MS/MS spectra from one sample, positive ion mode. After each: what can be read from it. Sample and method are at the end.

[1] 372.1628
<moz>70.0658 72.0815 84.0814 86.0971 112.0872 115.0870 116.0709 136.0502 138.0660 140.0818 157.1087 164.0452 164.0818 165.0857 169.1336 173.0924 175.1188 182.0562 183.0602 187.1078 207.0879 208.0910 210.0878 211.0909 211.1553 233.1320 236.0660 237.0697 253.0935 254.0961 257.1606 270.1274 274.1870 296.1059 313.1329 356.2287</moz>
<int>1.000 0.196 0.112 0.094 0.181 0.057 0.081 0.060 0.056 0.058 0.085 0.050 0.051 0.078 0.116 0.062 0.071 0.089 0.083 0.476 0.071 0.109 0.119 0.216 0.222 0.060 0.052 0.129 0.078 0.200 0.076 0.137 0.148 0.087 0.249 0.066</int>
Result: Mass differences fit H3PO4 to 274.1870. By mass alone: 169.1336 C9H17N2O+, 112.0872 C5H10N3+, 84.0814 C5H10N+, 72.0815 C4H10N+, 70.0658 C4H8N+. Commonly read as 70.0658 (proline immonium), though other structures fit. No formula scored well. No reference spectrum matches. RT = 2.4 min

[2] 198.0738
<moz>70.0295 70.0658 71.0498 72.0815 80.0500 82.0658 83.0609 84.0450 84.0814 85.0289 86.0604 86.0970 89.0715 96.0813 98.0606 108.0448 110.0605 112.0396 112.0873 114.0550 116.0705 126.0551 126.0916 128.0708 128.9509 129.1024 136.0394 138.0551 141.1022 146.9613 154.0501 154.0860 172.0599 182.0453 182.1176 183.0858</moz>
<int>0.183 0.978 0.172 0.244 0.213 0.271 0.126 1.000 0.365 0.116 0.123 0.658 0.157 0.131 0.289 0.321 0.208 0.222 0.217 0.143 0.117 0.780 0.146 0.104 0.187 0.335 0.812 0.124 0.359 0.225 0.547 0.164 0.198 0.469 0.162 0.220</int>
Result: C7H13NNaO4+; most likely C7H13NO4 as [M+Na]+. No structure assigned. This ion alone may not settle the call. Confidence 0.79. RT = 2.5 min

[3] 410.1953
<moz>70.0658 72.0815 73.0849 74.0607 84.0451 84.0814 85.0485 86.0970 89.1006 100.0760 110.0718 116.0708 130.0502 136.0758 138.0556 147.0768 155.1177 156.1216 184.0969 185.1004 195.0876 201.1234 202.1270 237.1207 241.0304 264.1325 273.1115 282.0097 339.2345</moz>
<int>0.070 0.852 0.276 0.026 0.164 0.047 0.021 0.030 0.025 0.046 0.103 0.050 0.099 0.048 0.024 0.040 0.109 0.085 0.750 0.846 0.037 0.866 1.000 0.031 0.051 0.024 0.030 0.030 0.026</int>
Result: By mass alone: 130.0502 C5H8NO3+, 110.0718 C5H8N3+, 84.0451 C4H6NO+, 72.0815 C4H10N+, 70.0658 C4H8N+. Commonly read as 84.0451 (glutamate or glutamine fragment), though other structures fit. No formula scored well. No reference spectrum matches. RT = 2.5 min

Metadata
Species: Streptomyces clavuligerus
Instrument: Q Exactive
Study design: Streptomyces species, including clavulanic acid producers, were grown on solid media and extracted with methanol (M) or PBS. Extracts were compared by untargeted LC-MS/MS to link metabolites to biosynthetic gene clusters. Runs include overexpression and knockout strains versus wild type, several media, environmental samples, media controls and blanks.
Extract: methanol
Genotype: nocE overexpression
Data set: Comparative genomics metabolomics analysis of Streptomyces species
